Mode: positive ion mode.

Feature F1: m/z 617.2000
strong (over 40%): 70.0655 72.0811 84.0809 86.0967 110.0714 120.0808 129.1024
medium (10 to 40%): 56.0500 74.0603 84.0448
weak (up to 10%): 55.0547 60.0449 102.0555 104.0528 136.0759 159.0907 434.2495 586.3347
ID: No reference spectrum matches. No confident formula. By mass alone: 136.0759 C8H10NO+, 129.1024 C6H13N2O+, 120.0808 C8H10N+, 110.0714 C5H8N3+, 102.0555 C4H8NO2+, 86.0967 C5H12N+, 84.0809 C5H10N+, 84.0448 C4H6NO+, 74.0603 C3H8NO+, 72.0811 C4H10N+, 70.0655 C4H8N+, 60.0449 C2H6NO+, 56.0500 C3H6N+, 55.0547 C4H7+. It comes off at 198 s.

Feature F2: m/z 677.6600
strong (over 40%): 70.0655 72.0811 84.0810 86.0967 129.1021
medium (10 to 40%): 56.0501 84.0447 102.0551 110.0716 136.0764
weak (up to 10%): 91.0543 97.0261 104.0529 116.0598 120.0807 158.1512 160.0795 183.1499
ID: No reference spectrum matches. No confident formula. By mass alone: 136.0764 C8H10NO+, 120.0807 C8H10N+, 110.0716 C5H8N3+, 102.0551 C4H8NO2+, 91.0543 C7H7+, 86.0967 C5H12N+, 84.0810 C5H10N+, 84.0447 C4H6NO+, 72.0811 C4H10N+, 70.0655 C4H8N+, 56.0501 C3H6N+. It comes off at 201 s.

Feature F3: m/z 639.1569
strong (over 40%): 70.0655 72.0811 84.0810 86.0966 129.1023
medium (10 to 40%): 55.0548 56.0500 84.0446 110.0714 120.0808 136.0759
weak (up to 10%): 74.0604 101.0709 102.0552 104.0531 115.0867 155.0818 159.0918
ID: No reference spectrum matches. No confident formula. By mass alone: 159.0918 C10H11N2+, 155.0818 C7H11N2O2+, 136.0759 C8H10NO+, 129.1023 C6H13N2O+, 120.0808 C8H10N+, 115.0867 C5H11N2O+, 110.0714 C5H8N3+, 102.0552 C4H8NO2+, 101.0709 C4H9N2O+, 86.0966 C5H12N+, 84.0810 C5H10N+, 84.0446 C4H6NO+, 74.0604 C3H8NO+, 72.0811 C4H10N+, 70.0655 C4H8N+, 56.0500 C3H6N+, 55.0548 C4H7+. It comes off at 230 s.

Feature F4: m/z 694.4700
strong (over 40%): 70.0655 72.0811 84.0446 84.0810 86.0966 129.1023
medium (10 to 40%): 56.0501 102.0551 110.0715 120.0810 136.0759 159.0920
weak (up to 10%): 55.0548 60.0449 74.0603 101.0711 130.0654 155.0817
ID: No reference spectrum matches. No confident formula. By mass alone: 159.0920 C10H11N2+, 155.0817 C7H11N2O2+, 136.0759 C8H10NO+, 130.0654 C9H8N+, 129.1023 C6H13N2O+, 120.0810 C8H10N+, 110.0715 C5H8N3+, 102.0551 C4H8NO2+, 101.0711 C4H9N2O+, 86.0966 C5H12N+, 84.0810 C5H10N+, 84.0446 C4H6NO+, 74.0603 C3H8NO+, 72.0811 C4H10N+, 70.0655 C4H8N+, 60.0449 C2H6NO+, 56.0501 C3H6N+, 55.0548 C4H7+. It comes off at 234 s.

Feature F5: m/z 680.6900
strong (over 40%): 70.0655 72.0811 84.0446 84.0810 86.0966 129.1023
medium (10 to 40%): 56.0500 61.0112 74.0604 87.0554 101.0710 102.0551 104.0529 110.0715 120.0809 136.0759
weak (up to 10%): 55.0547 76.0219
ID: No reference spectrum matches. Candidate ion formulas, none certain: C44H90NO3+ 0.42. By mass alone: 136.0759 C8H10NO+, 129.1023 C6H13N2O+, 120.0809 C8H10N+, 110.0715 C5H8N3+, 102.0551 C4H8NO2+, 101.0710 C4H9N2O+, 87.0554 C3H7N2O+, 86.0966 C5H12N+, 84.0810 C5H10N+, 84.0446 C4H6NO+, 74.0604 C3H8NO+, 72.0811 C4H10N+, 70.0655 C4H8N+, 56.0500 C3H6N+, 55.0547 C4H7+. It comes off at 243 s.

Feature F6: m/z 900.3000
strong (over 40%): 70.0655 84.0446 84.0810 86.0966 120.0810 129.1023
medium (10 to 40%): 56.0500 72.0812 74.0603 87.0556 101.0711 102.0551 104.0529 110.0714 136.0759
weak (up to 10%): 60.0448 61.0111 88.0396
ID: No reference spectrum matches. No confident formula. By mass alone: 136.0759 C8H10NO+, 129.1023 C6H13N2O+, 120.0810 C8H10N+, 110.0714 C5H8N3+, 102.0551 C4H8NO2+, 101.0711 C4H9N2O+, 88.0396 C3H6NO2+, 87.0556 C3H7N2O+, 86.0966 C5H12N+, 84.0810 C5H10N+, 84.0446 C4H6NO+, 74.0603 C3H8NO+, 72.0812 C4H10N+, 70.0655 C4H8N+, 60.0448 C2H6NO+, 56.0500 C3H6N+. It comes off at 250 s.

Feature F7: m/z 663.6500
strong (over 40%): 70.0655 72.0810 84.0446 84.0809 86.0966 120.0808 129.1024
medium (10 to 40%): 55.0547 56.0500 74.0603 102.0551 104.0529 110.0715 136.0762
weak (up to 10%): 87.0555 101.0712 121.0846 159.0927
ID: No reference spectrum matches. No confident formula. By mass alone: 136.0762 C8H10NO+, 129.1024 C6H13N2O+, 120.0808 C8H10N+, 110.0715 C5H8N3+, 102.0551 C4H8NO2+, 101.0712 C4H9N2O+, 87.0555 C3H7N2O+, 86.0966 C5H12N+, 84.0809 C5H10N+, 84.0446 C4H6NO+, 74.0603 C3H8NO+, 72.0810 C4H10N+, 70.0655 C4H8N+, 56.0500 C3H6N+, 55.0547 C4H7+. It comes off at 255 s.

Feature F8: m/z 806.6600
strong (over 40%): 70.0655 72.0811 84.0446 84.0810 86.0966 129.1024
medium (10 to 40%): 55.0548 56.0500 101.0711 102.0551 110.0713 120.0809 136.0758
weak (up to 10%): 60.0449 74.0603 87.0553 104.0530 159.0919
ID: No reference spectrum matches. No confident formula. By mass alone: 159.0919 C10H11N2+, 136.0758 C8H10NO+, 129.1024 C6H13N2O+, 120.0809 C8H10N+, 110.0713 C5H8N3+, 102.0551 C4H8NO2+, 101.0711 C4H9N2O+, 87.0553 C3H7N2O+, 86.0966 C5H12N+, 84.0810 C5H10N+, 84.0446 C4H6NO+, 74.0603 C3H8NO+, 72.0811 C4H10N+, 70.0655 C4H8N+, 60.0449 C2H6NO+, 56.0500 C3H6N+, 55.0548 C4H7+. It comes off at 267 s.

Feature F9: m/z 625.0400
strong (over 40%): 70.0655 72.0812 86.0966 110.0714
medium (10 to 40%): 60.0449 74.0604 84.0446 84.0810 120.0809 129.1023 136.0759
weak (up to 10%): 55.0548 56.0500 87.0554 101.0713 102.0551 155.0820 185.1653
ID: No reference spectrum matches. No confident formula. By mass alone: 155.0820 C7H11N2O2+, 136.0759 C8H10NO+, 129.1023 C6H13N2O+, 120.0809 C8H10N+, 110.0714 C5H8N3+, 102.0551 C4H8NO2+, 87.0554 C3H7N2O+, 86.0966 C5H12N+, 84.0810 C5H10N+, 84.0446 C4H6NO+, 74.0604 C3H8NO+, 72.0812 C4H10N+, 70.0655 C4H8N+, 60.0449 C2H6NO+, 56.0500 C3H6N+, 55.0548 C4H7+. It comes off at 276 s.

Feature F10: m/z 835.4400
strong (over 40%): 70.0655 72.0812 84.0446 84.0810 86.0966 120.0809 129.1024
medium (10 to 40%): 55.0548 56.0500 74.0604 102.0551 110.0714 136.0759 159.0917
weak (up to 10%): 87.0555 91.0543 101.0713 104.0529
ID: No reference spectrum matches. No confident formula. By mass alone: 159.0917 C10H11N2+, 136.0759 C8H10NO+, 129.1024 C6H13N2O+, 120.0809 C8H10N+, 110.0714 C5H8N3+, 102.0551 C4H8NO2+, 101.0713 C4H9N2O+, 91.0543 C7H7+, 87.0555 C3H7N2O+, 86.0966 C5H12N+, 84.0810 C5H10N+, 84.0446 C4H6NO+, 74.0604 C3H8NO+, 72.0812 C4H10N+, 70.0655 C4H8N+, 56.0500 C3H6N+, 55.0548 C4H7+. It comes off at 276 s.

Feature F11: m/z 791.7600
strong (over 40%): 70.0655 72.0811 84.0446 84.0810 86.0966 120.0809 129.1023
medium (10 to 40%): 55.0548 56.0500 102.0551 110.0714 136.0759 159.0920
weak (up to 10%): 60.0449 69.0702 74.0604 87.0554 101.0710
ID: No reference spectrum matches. No confident formula. By mass alone: 159.0920 C10H11N2+, 136.0759 C8H10NO+, 129.1023 C6H13N2O+, 120.0809 C8H10N+, 110.0714 C5H8N3+, 102.0551 C4H8NO2+, 101.0710 C4H9N2O+, 87.0554 C3H7N2O+, 86.0966 C5H12N+, 84.0810 C5H10N+, 84.0446 C4H6NO+, 74.0604 C3H8NO+, 72.0811 C4H10N+, 70.0655 C4H8N+, 69.0702 C5H9+, 60.0449 C2H6NO+, 56.0500 C3H6N+, 55.0548 C4H7+. It comes off at 276 s.

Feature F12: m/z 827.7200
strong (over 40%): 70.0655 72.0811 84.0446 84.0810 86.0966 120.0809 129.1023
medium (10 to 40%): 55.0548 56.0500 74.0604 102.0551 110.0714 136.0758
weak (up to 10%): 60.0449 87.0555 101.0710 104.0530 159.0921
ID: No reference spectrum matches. No confident formula. By mass alone: 159.0921 C10H11N2+, 136.0758 C8H10NO+, 129.1023 C6H13N2O+, 120.0809 C8H10N+, 110.0714 C5H8N3+, 102.0551 C4H8NO2+, 101.0710 C4H9N2O+, 87.0555 C3H7N2O+, 86.0966 C5H12N+, 84.0810 C5H10N+, 84.0446 C4H6NO+, 74.0604 C3H8NO+, 72.0811 C4H10N+, 70.0655 C4H8N+, 60.0449 C2H6NO+, 56.0500 C3H6N+, 55.0548 C4H7+. It comes off at 289 s.

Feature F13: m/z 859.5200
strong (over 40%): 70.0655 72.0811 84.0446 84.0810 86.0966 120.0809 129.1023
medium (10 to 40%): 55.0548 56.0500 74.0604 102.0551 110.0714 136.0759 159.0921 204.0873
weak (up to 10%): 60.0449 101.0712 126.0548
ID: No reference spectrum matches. No confident formula. By mass alone: 159.0921 C10H11N2+, 136.0759 C8H10NO+, 129.1023 C6H13N2O+, 126.0548 C6H8NO2+, 120.0809 C8H10N+, 110.0714 C5H8N3+, 102.0551 C4H8NO2+, 101.0712 C4H9N2O+, 86.0966 C5H12N+, 84.0810 C5H10N+, 84.0446 C4H6NO+, 74.0604 C3H8NO+, 72.0811 C4H10N+, 70.0655 C4H8N+, 60.0449 C2H6NO+, 56.0500 C3H6N+, 55.0548 C4H7+. It comes off at 290 s.

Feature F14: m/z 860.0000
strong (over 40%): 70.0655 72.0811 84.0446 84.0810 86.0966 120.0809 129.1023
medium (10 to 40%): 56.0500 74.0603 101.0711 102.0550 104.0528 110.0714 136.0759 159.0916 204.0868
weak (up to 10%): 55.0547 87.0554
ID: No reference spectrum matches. No confident formula. By mass alone: 159.0916 C10H11N2+, 136.0759 C8H10NO+, 129.1023 C6H13N2O+, 120.0809 C8H10N+, 110.0714 C5H8N3+, 102.0550 C4H8NO2+, 101.0711 C4H9N2O+, 87.0554 C3H7N2O+, 86.0966 C5H12N+, 84.0810 C5H10N+, 84.0446 C4H6NO+, 74.0603 C3H8NO+, 72.0811 C4H10N+, 70.0655 C4H8N+, 56.0500 C3H6N+, 55.0547 C4H7+. It comes off at 293 s.

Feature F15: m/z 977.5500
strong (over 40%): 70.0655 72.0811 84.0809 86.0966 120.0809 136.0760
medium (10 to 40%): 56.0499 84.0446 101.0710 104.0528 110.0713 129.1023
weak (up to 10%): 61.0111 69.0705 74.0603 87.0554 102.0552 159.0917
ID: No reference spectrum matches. No confident formula. By mass alone: 159.0917 C10H11N2+, 136.0760 C8H10NO+, 129.1023 C6H13N2O+, 120.0809 C8H10N+, 110.0713 C5H8N3+, 102.0552 C4H8NO2+, 101.0710 C4H9N2O+, 86.0966 C5H12N+, 84.0809 C5H10N+, 84.0446 C4H6NO+, 74.0603 C3H8NO+, 72.0811 C4H10N+, 70.0655 C4H8N+, 69.0705 C5H9+, 56.0499 C3H6N+. It comes off at 327 s.

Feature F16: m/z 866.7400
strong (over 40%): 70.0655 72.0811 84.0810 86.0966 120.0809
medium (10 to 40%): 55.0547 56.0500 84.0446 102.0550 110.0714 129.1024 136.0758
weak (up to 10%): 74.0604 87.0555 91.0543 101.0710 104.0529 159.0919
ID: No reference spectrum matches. No confident formula. By mass alone: 159.0919 C10H11N2+, 136.0758 C8H10NO+, 129.1024 C6H13N2O+, 120.0809 C8H10N+, 110.0714 C5H8N3+, 102.0550 C4H8NO2+, 101.0710 C4H9N2O+, 91.0543 C7H7+, 87.0555 C3H7N2O+, 86.0966 C5H12N+, 84.0810 C5H10N+, 84.0446 C4H6NO+, 74.0604 C3H8NO+, 72.0811 C4H10N+, 70.0655 C4H8N+, 56.0500 C3H6N+, 55.0547 C4H7+. It comes off at 328 s.

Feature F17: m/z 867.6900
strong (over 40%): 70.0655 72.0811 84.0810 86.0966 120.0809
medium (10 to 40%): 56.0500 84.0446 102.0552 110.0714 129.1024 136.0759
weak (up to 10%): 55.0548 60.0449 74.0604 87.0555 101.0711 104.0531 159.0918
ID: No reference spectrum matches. No confident formula. By mass alone: 159.0918 C10H11N2+, 136.0759 C8H10NO+, 129.1024 C6H13N2O+, 120.0809 C8H10N+, 110.0714 C5H8N3+, 102.0552 C4H8NO2+, 101.0711 C4H9N2O+, 87.0555 C3H7N2O+, 86.0966 C5H12N+, 84.0810 C5H10N+, 84.0446 C4H6NO+, 74.0604 C3H8NO+, 72.0811 C4H10N+, 70.0655 C4H8N+, 60.0449 C2H6NO+, 56.0500 C3H6N+, 55.0548 C4H7+. It comes off at 329 s.

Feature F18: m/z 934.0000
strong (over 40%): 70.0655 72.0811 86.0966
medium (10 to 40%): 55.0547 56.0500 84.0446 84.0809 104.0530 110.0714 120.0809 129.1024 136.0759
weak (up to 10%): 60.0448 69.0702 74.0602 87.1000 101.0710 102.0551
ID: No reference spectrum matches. No confident formula. By mass alone: 136.0759 C8H10NO+, 129.1024 C6H13N2O+, 120.0809 C8H10N+, 110.0714 C5H8N3+, 102.0551 C4H8NO2+, 101.0710 C4H9N2O+, 86.0966 C5H12N+, 84.0809 C5H10N+, 84.0446 C4H6NO+, 72.0811 C4H10N+, 70.0655 C4H8N+, 56.0500 C3H6N+, 55.0547 C4H7+. It comes off at 344 s.

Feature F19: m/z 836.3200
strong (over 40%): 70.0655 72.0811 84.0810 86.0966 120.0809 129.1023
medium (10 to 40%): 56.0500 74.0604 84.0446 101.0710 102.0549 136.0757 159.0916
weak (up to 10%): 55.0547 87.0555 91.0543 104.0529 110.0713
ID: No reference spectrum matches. No confident formula. By mass alone: 159.0916 C10H11N2+, 136.0757 C8H10NO+, 129.1023 C6H13N2O+, 120.0809 C8H10N+, 110.0713 C5H8N3+, 102.0549 C4H8NO2+, 101.0710 C4H9N2O+, 91.0543 C7H7+, 87.0555 C3H7N2O+, 86.0966 C5H12N+, 84.0810 C5H10N+, 84.0446 C4H6NO+, 74.0604 C3H8NO+, 72.0811 C4H10N+, 70.0655 C4H8N+, 56.0500 C3H6N+, 55.0547 C4H7+. It comes off at 351 s.

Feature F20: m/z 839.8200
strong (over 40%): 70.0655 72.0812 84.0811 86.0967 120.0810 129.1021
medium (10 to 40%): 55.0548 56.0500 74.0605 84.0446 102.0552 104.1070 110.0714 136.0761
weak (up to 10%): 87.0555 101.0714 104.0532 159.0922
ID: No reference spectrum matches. No confident formula. By mass alone: 159.0922 C10H11N2+, 136.0761 C8H10NO+, 129.1021 C6H13N2O+, 120.0810 C8H10N+, 110.0714 C5H8N3+, 104.1070 C5H14NO+, 102.0552 C4H8NO2+, 101.0714 C4H9N2O+, 87.0555 C3H7N2O+, 86.0967 C5H12N+, 84.0811 C5H10N+, 84.0446 C4H6NO+, 74.0605 C3H8NO+, 72.0812 C4H10N+, 70.0655 C4H8N+, 56.0500 C3H6N+, 55.0548 C4H7+. It comes off at 357 s.

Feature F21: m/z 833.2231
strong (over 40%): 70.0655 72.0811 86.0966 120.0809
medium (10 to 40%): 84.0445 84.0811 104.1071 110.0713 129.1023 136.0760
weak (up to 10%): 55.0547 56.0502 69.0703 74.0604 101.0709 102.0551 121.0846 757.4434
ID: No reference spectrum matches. No confident formula. By mass alone: 136.0760 C8H10NO+, 129.1023 C6H13N2O+, 120.0809 C8H10N+, 110.0713 C5H8N3+, 104.1071 C5H14NO+, 102.0551 C4H8NO2+, 101.0709 C4H9N2O+, 86.0966 C5H12N+, 84.0811 C5H10N+, 84.0445 C4H6NO+, 74.0604 C3H8NO+, 72.0811 C4H10N+, 70.0655 C4H8N+, 69.0703 C5H9+, 56.0502 C3H6N+, 55.0547 C4H7+. It comes off at 370 s.

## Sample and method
Organism: Mus musculus
Acquired on: Q Exactive
Study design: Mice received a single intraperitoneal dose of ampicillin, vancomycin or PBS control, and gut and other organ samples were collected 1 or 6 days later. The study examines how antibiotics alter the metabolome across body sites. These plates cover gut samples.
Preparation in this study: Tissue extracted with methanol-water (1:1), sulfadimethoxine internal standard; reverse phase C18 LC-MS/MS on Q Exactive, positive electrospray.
Material: jejunum
Method: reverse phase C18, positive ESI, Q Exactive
Extract: methanol-water (1:1)
Data set: ABX 3D Mouse Plates 1-16
